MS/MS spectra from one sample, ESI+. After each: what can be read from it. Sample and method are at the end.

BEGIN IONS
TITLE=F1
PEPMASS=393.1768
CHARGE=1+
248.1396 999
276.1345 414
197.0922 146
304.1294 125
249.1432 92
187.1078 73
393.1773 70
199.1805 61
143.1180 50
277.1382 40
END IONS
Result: Tentative composition C18H25N4O6+. Confidence 0.77. Elutes at 194 s.
Assigned peaks: m/z 393.1773 C18H25N4O6+ precursor | m/z 304.1294 C15H18N3O4+ (C3H7NO2 lost) | m/z 276.1345 C14H18N3O3+ (C4H7NO3 lost) | m/z 248.1396 C13H18N3O2+ (C5H7NO4 lost) | m/z 197.0922 C9H13N2O3+ (C9H12N2O3 lost) | m/z 187.1078 C8H15N2O3+ | m/z 143.1180 C7H15N2O+

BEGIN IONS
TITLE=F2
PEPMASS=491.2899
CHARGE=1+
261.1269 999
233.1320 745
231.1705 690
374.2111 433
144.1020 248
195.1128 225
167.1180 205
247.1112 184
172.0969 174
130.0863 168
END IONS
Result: Ion C22H43N4O6S+, likely [M+H]+ of C22H42N4O6S; structure open. Confidence 0.82. Elutes at 194 s.
Assigned peaks: m/z 374.2111 C17H32N3O4S+ (C5H11NO2 lost) | m/z 231.1705 C11H23N2O3+ | m/z 195.1128 C10H15N2O2+ | m/z 172.0969 C8H14NO3+ | m/z 167.1180 C9H15N2O+ | m/z 144.1020 C7H14NO2+ | m/z 130.0863 C6H12NO2+

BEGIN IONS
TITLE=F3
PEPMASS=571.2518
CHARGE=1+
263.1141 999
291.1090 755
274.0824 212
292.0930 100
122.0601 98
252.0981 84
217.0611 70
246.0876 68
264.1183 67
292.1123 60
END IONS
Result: Tentative composition C27H35N6O8+. Confidence 0.56. Elutes at 195 s.
Assigned peaks: m/z 292.0930 C13H14N3O5+ | m/z 291.1090 C13H15N4O4+ | m/z 274.0824 C13H12N3O4+ | m/z 263.1141 C12H15N4O3+ | m/z 252.0981 C11H14N3O4+ | m/z 246.0876 C12H12N3O3+ | m/z 217.0611 C11H9N2O3+ | m/z 122.0601 C7H8NO+

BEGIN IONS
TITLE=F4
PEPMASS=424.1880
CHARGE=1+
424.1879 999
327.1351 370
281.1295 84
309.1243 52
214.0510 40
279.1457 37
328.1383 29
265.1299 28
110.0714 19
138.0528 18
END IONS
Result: Ion C18H31N3NaO5S+, likely [M+Na]+ of C18H31N3O5S; structure open. Class: Carboxylic acids and derivatives. Another ion of the same compound would help confirm this. Confidence 0.90. Elutes at 196 s.
Assigned peaks: m/z 424.1879 C18H31N3NaO5S+ precursor | m/z 327.1351 C13H24N2NaO4S+ (C5H7NO lost) | m/z 309.1243 C13H22N2NaO3S+ (C5H9NO2 lost) | m/z 281.1295 C12H22N2NaO2S+ (C6H9NO3 lost) | m/z 279.1457 C15H21NO4+• | m/z 138.0528 C5H9NNaO2+ | m/z 110.0714 C5H8N3+

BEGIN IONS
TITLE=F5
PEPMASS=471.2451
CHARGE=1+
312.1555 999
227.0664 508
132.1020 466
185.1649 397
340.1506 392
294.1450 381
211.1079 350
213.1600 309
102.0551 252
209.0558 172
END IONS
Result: Tentative composition C21H35N4O8+. Confidence 0.58. Elutes at 197 s.
Assigned peaks: m/z 340.1506 C15H22N3O6+ (C6H13NO2 lost) | m/z 312.1555 C14H22N3O5+ (C7H13NO3 lost) | m/z 294.1450 C14H20N3O4+ (C7H15NO4 lost) | m/z 227.0664 C9H11N2O5+ | m/z 213.1600 C11H21N2O2+ | m/z 211.1079 C10H15N2O3+ | m/z 209.0558 C9H9N2O4+ | m/z 185.1649 C10H21N2O+ | m/z 132.1020 C6H14NO2+ | m/z 102.0551 C4H8NO2+

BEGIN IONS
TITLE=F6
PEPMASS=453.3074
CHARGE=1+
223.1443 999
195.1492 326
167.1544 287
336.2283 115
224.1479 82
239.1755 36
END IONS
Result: Ion C23H41N4O5+, likely [M+H]+ of C23H40N4O5; structure open. Confidence 0.73. Elutes at 197 s.
Assigned peaks: m/z 336.2283 C18H30N3O3+ (C5H11NO2 lost) | m/z 223.1443 C12H19N2O2+ | m/z 195.1492 C11H19N2O+ | m/z 167.1544 C10H19N2+

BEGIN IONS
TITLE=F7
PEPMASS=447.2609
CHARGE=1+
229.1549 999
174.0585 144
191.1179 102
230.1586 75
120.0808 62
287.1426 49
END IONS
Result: Tentative composition C23H35N4O5+. This scan alone may not settle the call. Confidence 0.70. Elutes at 198 s.
Assigned peaks: m/z 287.1426 C21H19O+ (C2H16N4O4 lost) | m/z 229.1549 C11H21N2O3+ | m/z 191.1179 C11H15N2O+ | m/z 120.0808 C8H10N+

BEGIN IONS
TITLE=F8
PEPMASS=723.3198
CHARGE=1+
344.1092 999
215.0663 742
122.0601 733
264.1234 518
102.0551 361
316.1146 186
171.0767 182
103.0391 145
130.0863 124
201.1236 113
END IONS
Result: Small ions: 171.0767 C7H11N2O3+, 130.0863 C6H12NO2+, 122.0601 C7H8NO+, 103.0391 C4H7O3+, 102.0551 C4H8NO2+. Formula candidates: C31H51N2O17+, score 0.11. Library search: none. Elutes at 199 s.

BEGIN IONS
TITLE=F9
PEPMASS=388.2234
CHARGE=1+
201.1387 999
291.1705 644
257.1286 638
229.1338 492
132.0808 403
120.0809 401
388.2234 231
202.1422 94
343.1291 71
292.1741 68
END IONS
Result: Ion C21H30N3O4+, likely [M+H]+ of C21H29N3O4; structure open. Class: Carboxylic acids and derivatives. Confidence 0.87. Elutes at 200 s.
Assigned peaks: m/z 388.2234 C21H30N3O4+ precursor | m/z 291.1705 C16H23N2O3+ (C5H7NO lost) | m/z 257.1286 C15H17N2O2+ (C6H13NO2 lost) | m/z 229.1338 C14H17N2O+ (C7H13NO3 lost) | m/z 201.1387 C13H17N2+ (C8H13NO4 lost) | m/z 132.0808 C9H10N+ | m/z 120.0809 C8H10N+

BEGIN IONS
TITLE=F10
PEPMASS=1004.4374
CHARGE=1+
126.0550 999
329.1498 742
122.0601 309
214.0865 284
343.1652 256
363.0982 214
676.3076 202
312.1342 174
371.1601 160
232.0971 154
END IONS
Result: Small ions: 126.0550 C6H8NO2+, 122.0601 C7H8NO+. No formula scored well. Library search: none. Elutes at 201 s.

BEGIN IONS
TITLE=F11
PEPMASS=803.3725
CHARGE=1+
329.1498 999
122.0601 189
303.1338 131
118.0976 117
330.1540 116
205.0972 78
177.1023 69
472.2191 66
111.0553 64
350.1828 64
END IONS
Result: Small ions: 122.0601 C7H8NO+, 118.0976 C4H12N3O+, 111.0553 C5H7N2O+. No formula scored well. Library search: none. Elutes at 202 s.

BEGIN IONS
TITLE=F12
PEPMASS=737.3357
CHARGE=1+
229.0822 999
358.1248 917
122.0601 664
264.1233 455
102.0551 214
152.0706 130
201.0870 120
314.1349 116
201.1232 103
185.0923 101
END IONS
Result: Small ions: 152.0706 C8H10NO2+, 122.0601 C7H8NO+, 102.0551 C4H8NO2+. No formula scored well. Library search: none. Elutes at 204 s.

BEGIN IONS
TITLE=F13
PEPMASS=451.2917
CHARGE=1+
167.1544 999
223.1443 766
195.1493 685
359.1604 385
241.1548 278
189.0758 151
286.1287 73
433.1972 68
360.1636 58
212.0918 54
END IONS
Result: Tentative composition C23H39N4O5+. Confidence 0.73. Elutes at 207 s.
Assigned peaks: m/z 241.1548 C12H21N2O3+ | m/z 223.1443 C12H19N2O2+ | m/z 212.0918 C10H14NO4+ | m/z 195.1493 C11H19N2O+ | m/z 189.0758 C8H13O5+ | m/z 167.1544 C10H19N2+

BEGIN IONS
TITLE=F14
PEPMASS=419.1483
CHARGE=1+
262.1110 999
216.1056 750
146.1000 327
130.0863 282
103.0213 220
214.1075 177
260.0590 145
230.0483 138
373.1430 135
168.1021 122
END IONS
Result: Precursor loses CH2O2 to 373.1430. Formula candidates: C17H27N2O8S+, score 0.84. Top candidate: [M+H]+ of C17H26N2O8S. Assuming C17H27N2O8S+: fragment formulas: 373.1430 C16H25N2O6S+, 262.1110 C11H20NO4S+, 260.0590 C10H14NO5S+, 230.0483 C9H12NO4S+, 216.1056 C10H18NO2S+, 214.1075 C10H16NO4+, 168.1021 C9H14NO2+, 146.1000 C7H16NS+, 130.0863 C6H12NO2+, 103.0213 C4H7OS+. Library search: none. Elutes at 207 s.

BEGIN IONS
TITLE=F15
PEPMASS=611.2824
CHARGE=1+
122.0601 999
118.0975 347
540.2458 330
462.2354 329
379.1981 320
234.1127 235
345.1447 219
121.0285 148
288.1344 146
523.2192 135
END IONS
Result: Small ions: 122.0601 C7H8NO+, 118.0975 C4H12N3O+. Formula candidates: C30H39N6O8+, score 0.36. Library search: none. Elutes at 209 s.

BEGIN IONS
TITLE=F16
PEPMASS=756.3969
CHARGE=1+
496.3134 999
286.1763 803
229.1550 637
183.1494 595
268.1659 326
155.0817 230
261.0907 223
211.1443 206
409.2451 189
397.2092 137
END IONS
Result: Small ions: 155.0817 C7H11N2O2+. No formula scored well. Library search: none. Elutes at 210 s.

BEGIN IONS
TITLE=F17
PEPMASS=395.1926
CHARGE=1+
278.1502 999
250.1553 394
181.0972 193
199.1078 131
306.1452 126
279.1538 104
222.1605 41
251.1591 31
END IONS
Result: Ion C18H27N4O6+, likely [M+H]+ of C18H26N4O6; structure open. Confidence 0.77. Elutes at 211 s.
Assigned peaks: m/z 306.1452 C15H20N3O4+ (C3H7NO2 lost) | m/z 278.1502 C14H20N3O3+ (C4H7NO3 lost) | m/z 250.1553 C13H20N3O2+ (C5H7NO4 lost) | m/z 222.1605 C12H20N3O+ (C6H7NO5 lost) | m/z 199.1078 C9H15N2O3+ (C9H12N2O3 lost) | m/z 181.0972 C9H13N2O2+

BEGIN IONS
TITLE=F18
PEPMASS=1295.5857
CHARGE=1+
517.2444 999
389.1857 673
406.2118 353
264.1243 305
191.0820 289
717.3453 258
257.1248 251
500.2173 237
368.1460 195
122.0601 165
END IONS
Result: Small ions: 122.0601 C7H8NO+. No formula scored well. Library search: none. Elutes at 214 s.

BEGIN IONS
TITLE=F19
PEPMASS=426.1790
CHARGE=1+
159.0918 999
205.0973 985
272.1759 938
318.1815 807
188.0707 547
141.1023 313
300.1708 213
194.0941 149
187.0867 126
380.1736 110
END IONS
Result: [M+H]+ of C19H28N3O6P; a weak lead is CCOP(=O)(O)NC(CC(C)C)C(=O)NC(Cc1c[nH]c2ccccc12)C(=O)O or something close to it. Class: Carboxylic acids and derivatives. Confidence 0.51. Elutes at 214 s.
Assigned peaks: m/z 380.1736 C18H27N3O4P+ (CH2O2 lost) | m/z 318.1815 C17H24N3O3+ (C2H5O3P lost) | m/z 300.1708 C17H22N3O2+ (C2H7O4P lost) | m/z 272.1759 C16H22N3O+ (C3H7O5P lost) | m/z 205.0973 C11H13N2O2+ | m/z 194.0941 C7H17NO3P+ | m/z 188.0707 C11H10NO2+ | m/z 187.0867 C11H11N2O+ | m/z 159.0918 C10H11N2+ | m/z 141.1023 C7H13N2O+
Ranked candidates for C19H28N3O6P [M+H]+: 0.35 CCOP(=O)(O)NC(CC(C)C)C(=O)NC(Cc1c[nH]c2ccccc12)C(=O)O | 0.65 not listed

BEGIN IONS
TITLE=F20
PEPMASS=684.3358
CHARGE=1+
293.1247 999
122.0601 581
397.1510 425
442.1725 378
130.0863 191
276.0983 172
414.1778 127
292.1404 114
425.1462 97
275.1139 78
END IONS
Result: Small ions: 130.0863 C6H12NO2+, 122.0601 C7H8NO+. Formula candidates: C35H51NNaO11+, score 0.15. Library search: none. Elutes at 217 s.

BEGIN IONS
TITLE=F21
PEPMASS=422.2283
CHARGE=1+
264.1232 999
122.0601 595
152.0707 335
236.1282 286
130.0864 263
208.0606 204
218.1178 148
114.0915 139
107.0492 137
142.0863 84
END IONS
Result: Tentative composition C21H32N3O6+. This scan alone may not settle the call. Confidence 0.69. Elutes at 220 s.
Assigned peaks: m/z 264.1232 C14H18NO4+ (C7H14N2O2 lost) | m/z 236.1282 C13H18NO3+ (C8H14N2O3 lost) | m/z 218.1178 C13H16NO2+ | m/z 208.0606 C10H10NO4+ | m/z 152.0707 C8H10NO2+ | m/z 142.0863 C7H12NO2+ | m/z 130.0864 C6H12NO2+ | m/z 122.0601 C7H8NO+ | m/z 114.0915 C6H12NO+ | m/z 107.0492 C7H7O+

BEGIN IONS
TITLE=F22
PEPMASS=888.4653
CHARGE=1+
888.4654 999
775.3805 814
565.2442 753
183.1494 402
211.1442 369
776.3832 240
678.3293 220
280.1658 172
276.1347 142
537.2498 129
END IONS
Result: No formula scored well. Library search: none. Elutes at 221 s.

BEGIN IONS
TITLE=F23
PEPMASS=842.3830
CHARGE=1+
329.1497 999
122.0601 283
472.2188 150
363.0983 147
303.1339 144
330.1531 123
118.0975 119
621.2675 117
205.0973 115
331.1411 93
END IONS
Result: Small ions: 122.0601 C7H8NO+, 118.0975 C4H12N3O+. No formula scored well. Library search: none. Elutes at 224 s.

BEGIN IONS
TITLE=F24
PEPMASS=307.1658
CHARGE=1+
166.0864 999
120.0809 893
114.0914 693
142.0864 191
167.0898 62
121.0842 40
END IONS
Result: [M+H]+ of C16H22N2O4; a weak lead is Acetyl-valyl-phenylalanine, CC(=O)NC(C(=O)NC(Cc1ccccc1)C(=O)O)C(C)C or something close to it. Class: Carboxylic acids and derivatives. Confidence 0.53. Elutes at 226 s.
Assigned peaks: m/z 166.0864 C9H12NO2+ (C7H11NO2 lost) | m/z 142.0864 C7H12NO2+ (C9H11NO2 lost) | m/z 120.0809 C8H10N+ (C8H13NO4 lost) | m/z 114.0914 C6H12NO+ (C10H11NO3 lost)
Ranked candidates for C16H22N2O4 [M+H]+: 0.53 Acetyl-valyl-phenylalanine, CC(=O)NC(C(=O)NC(Cc1ccccc1)C(=O)O)C(C)C | 0.47 not listed

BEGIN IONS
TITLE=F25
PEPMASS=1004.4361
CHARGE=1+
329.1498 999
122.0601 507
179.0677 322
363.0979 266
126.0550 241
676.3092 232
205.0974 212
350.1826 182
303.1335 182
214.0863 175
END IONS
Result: Small ions: 126.0550 C6H8NO2+, 122.0601 C7H8NO+. No formula scored well. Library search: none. Elutes at 231 s.

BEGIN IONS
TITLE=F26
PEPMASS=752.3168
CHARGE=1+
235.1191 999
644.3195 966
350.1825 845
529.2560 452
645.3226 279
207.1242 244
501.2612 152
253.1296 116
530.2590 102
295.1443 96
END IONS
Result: No formula scored well. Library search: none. Elutes at 231 s.

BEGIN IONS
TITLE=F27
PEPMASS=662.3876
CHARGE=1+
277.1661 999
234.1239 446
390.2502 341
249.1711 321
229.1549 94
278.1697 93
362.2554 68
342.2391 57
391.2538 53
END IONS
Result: Tentative composition C32H52N7O8+. Another ion of the same compound would help confirm this. Confidence 0.55. Elutes at 232 s.
Assigned peaks: m/z 277.1661 C14H21N4O2+ | m/z 249.1711 C13H21N4O+ | m/z 234.1239 C12H16N3O2+ | m/z 229.1549 C11H21N2O3+

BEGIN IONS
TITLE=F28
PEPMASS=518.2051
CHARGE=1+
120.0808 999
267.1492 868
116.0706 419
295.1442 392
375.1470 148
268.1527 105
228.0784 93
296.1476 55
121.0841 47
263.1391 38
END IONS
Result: Ion C25H33N3O7P+, likely [M+H]+ of C25H32N3O7P; structure open. Class: Carboxylic acids and derivatives. Confidence 0.78. Elutes at 236 s.
Assigned peaks: m/z 375.1470 C19H24N2O4P+ (C6H9NO3 lost) | m/z 295.1442 C18H19N2O2+ | m/z 267.1492 C17H19N2O+ | m/z 228.0784 C10H15NO3P+ | m/z 120.0808 C8H10N+ | m/z 116.0706 C5H10NO2+

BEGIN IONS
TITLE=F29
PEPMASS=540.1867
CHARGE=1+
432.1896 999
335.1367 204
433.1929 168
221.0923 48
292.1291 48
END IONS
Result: Ion C25H32N3NaO7P+, likely [M+Na]+ of C25H32N3O7P; structure open. Class: Carboxylic acids and derivatives. Another ion of the same compound would help confirm this. Confidence 0.73. Elutes at 236 s.

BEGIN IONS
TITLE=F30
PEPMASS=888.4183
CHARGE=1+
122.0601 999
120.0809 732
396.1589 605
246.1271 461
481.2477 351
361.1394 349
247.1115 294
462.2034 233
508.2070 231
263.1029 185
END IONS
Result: Small ions: 122.0601 C7H8NO+, 120.0809 C8H10N+. No formula scored well. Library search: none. Elutes at 244 s.

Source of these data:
Sample origin: Streptomyces sp. BK042
Instrument: Q Exactive
Study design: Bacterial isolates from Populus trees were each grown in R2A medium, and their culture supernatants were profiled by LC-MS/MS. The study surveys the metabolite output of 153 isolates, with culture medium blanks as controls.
Extract: methanol-water (1:1)
Material: culture supernatant
Strain: Streptomyces sp. BK042
Medium: R2A
Method: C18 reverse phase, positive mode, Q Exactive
Dataset: Populus trees 153 microbial isolates
Accession: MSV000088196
